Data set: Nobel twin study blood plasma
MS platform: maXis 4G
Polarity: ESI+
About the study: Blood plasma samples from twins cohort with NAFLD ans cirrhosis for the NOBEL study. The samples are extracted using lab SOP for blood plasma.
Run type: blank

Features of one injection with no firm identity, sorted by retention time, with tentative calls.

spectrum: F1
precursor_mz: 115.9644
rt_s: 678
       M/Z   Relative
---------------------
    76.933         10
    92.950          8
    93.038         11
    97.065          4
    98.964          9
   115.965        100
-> Reads as inorganic or metal-containing ion. (p = 0.65)

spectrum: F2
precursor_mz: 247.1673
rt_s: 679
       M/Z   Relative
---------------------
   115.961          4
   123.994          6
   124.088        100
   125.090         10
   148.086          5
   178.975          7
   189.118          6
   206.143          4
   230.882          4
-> Ion formula probably C12H19N6+. A better scan would help confirm this. (p = 0.67).
Fragment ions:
  124.088 C6H10N3+

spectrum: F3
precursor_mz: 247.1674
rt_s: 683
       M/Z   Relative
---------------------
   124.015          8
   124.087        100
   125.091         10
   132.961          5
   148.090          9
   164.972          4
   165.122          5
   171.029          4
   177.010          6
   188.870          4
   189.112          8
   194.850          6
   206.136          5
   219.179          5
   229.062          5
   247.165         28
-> Ion formula probably C12H19N6+. A better scan would help confirm this. (p = 0.68).
Fragment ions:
  247.165 C12H19N6+ (precursor)
  124.087 C6H10N3+

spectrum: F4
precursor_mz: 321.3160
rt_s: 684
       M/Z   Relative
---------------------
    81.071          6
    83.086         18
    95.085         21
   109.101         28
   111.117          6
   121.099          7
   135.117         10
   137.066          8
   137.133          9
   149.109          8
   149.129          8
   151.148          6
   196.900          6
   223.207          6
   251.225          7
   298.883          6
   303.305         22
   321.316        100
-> Ion formula probably C22H41O+.

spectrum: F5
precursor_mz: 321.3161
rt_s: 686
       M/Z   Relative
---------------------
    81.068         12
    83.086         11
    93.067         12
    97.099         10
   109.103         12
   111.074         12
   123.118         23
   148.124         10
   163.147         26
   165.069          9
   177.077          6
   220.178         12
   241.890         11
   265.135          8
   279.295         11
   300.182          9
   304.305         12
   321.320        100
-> Fragments with one fitting formula: 123.118 C9H15+, 83.086 C6H11+. No formula scored well. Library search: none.

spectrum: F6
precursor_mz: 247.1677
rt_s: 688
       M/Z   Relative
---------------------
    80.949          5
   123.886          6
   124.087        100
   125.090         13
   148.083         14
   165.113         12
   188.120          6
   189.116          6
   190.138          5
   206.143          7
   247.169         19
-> Ion formula probably C12H19N6+. A better scan would help confirm this. (p = 0.69).
Fragment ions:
  247.169 C12H19N6+ (precursor)
  188.120 C11H14N3+
  124.087 C6H10N3+

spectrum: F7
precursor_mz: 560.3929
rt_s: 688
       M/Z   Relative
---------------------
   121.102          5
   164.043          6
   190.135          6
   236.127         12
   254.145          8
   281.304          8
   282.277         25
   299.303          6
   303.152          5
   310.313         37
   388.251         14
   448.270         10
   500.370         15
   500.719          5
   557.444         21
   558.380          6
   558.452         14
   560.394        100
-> Fragments with one fitting formula: 121.102 C9H13+. No formula scored well. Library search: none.

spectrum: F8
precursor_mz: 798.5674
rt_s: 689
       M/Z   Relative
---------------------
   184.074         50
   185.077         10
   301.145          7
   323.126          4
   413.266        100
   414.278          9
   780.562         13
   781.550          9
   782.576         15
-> Ion formula probably C44H81NO9P+. A better scan would help confirm this. (p = 0.72).
Fragment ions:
  414.278 C22H41NO4P+
  413.266 C19H42O7P+
  323.126 C13H24O7P+
  301.145 C18H21O4+
  184.074 C5H15NO4P+

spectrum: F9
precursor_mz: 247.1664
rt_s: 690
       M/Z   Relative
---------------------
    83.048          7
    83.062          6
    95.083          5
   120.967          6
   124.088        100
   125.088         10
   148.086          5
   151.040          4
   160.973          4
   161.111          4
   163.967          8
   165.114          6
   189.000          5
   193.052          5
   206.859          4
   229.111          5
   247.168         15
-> Ion formula probably C12H19N6+. (p = 0.70).
Fragment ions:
  247.168 C12H19N6+ (precursor)
  165.114 C8H13N4+
  124.088 C6H10N3+

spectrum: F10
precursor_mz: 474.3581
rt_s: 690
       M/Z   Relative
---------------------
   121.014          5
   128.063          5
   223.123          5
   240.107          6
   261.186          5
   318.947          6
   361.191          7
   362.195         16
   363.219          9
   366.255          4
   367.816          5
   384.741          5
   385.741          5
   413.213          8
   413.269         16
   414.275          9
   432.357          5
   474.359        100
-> Ion formula probably C29H48NO4+.

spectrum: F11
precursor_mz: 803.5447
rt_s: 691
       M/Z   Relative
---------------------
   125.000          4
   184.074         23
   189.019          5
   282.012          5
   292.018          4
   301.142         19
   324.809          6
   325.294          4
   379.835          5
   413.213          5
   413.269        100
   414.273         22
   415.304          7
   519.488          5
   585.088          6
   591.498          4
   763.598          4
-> Ion formula probably C48H76NaO8+. (p = 0.78).
Fragment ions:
  415.304 C21H44NaO6+
  413.213 C28H29O3+
  301.142 C16H22NaO4+
  184.074 C9H12O4+•

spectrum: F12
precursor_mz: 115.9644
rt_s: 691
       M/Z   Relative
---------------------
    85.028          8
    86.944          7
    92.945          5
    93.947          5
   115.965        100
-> Reads as inorganic or metal-containing ion. (p = 0.65)

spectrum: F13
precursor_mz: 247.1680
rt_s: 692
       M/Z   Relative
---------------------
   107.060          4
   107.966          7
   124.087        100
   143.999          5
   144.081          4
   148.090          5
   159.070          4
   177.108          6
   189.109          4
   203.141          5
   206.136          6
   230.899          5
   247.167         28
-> Ion formula probably C12H19N6+. A better scan would help confirm this. (p = 0.69).
Fragment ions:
  247.167 C12H19N6+ (precursor)
  124.087 C6H10N3+
  107.060 C6H7N2+

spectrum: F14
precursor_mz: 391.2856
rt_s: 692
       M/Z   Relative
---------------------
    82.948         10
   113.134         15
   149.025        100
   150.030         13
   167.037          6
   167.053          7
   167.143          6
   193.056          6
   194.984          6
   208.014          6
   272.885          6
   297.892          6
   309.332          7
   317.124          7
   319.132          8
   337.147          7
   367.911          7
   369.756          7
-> Ion C24H39O4+, likely [M+H]+ of C24H38O4; structure open. (p = 0.84).
Fragment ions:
  167.143 C11H19O+
  149.025 C8H5O3+

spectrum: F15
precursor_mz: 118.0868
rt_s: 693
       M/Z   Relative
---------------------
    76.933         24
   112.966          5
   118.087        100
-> Ion formula probably C5H12NO2+. A better scan would help confirm this.

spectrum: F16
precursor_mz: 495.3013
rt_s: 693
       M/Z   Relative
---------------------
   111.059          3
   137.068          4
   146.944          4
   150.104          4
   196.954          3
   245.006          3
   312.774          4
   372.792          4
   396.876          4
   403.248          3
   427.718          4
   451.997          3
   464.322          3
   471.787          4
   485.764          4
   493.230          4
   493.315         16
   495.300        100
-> Ion formula probably C29H45NaO3P+. Another ion of the same compound would help confirm this.

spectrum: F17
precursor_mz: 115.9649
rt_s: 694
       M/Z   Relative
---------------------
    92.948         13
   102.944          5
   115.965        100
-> Reads as inorganic or metal-containing ion. A better scan would help confirm this. (p = 0.78)

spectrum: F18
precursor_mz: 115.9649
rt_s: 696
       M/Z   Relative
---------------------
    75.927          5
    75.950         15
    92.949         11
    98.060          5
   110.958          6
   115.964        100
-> Reads as inorganic or metal-containing ion. (p = 0.65)

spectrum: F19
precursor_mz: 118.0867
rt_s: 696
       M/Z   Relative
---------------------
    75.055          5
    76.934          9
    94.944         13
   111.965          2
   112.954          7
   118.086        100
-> Ion formula probably C5H12NO2+.

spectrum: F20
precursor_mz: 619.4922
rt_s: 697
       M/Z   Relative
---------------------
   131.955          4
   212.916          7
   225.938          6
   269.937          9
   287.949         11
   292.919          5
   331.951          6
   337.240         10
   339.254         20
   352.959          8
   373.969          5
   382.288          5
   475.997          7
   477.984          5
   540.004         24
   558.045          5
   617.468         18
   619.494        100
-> Ion formula probably C36H68NaO6+. A better scan would help confirm this.

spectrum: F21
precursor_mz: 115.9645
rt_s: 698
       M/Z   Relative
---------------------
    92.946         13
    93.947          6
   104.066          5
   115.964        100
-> Reads as inorganic or metal-containing ion. A better scan would help confirm this. (p = 0.75)

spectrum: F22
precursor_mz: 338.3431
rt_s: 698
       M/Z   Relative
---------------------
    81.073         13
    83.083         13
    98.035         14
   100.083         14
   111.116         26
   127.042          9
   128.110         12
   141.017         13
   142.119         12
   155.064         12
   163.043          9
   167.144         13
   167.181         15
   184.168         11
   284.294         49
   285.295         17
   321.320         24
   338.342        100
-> Ion formula C22H44NO+; adduct and structure open. A better scan would help confirm this.

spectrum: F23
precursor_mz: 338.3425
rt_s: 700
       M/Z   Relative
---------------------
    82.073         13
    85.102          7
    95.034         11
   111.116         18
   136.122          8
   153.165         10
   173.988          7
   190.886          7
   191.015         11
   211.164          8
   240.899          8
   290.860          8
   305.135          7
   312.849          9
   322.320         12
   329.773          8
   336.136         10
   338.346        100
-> Fragments with one fitting formula: 153.165 C11H21+, 85.102 C6H13+. No formula scored well. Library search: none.

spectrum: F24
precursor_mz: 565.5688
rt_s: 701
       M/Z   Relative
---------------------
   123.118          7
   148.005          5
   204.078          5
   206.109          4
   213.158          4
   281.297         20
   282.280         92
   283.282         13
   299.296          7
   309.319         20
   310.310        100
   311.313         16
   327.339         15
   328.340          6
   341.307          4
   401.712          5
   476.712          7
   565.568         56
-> Ion C36H73N2O2+, likely [M+H]+ of C36H72N2O2; structure open. A better scan would help confirm this. (p = 0.71).
Structure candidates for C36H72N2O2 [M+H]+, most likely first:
  N-[2-(hexadecanoylamino)ethyl]octadecanamide, CCCCCCCCCCCCCCCCCC(=O)NCCNC(=O)CCCCCCCCCCCCCCC 0.23
  N-[4-(hexadecanoylamino)butyl]hexadecanamide, CCCCCCCCCCCCCCCC(=O)NCCCCNC(=O)CCCCCCCCCCCCCCC 0.13
  something else 0.64
Fragment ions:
  565.568 C36H73N2O2+ (precursor)
  327.339 C20H43N2O+
  310.310 C20H40NO+
  299.296 C19H39O2+
  282.280 C18H36NO+
  281.297 C18H37N2+
  123.118 C9H15+

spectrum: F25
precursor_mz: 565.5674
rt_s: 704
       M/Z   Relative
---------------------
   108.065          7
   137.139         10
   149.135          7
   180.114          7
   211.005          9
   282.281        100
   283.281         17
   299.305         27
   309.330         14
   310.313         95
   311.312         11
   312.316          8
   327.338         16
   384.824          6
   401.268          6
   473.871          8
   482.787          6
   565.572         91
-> Ion C36H73N2O2+, likely [M+H]+ of C36H72N2O2; structure open. (p = 0.76).
Structure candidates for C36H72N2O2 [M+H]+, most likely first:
  N-[2-(hexadecanoylamino)ethyl]octadecanamide, CCCCCCCCCCCCCCCCCC(=O)NCCNC(=O)CCCCCCCCCCCCCCC 0.32
  N-[4-(hexadecanoylamino)butyl]hexadecanamide, CCCCCCCCCCCCCCCC(=O)NCCCCNC(=O)CCCCCCCCCCCCCCC 0.18
  something else 0.50
Fragment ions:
  565.572 C36H73N2O2+ (precursor)
  327.338 C20H43N2O+
  310.313 C20H40NO+
  282.281 C18H36NO+
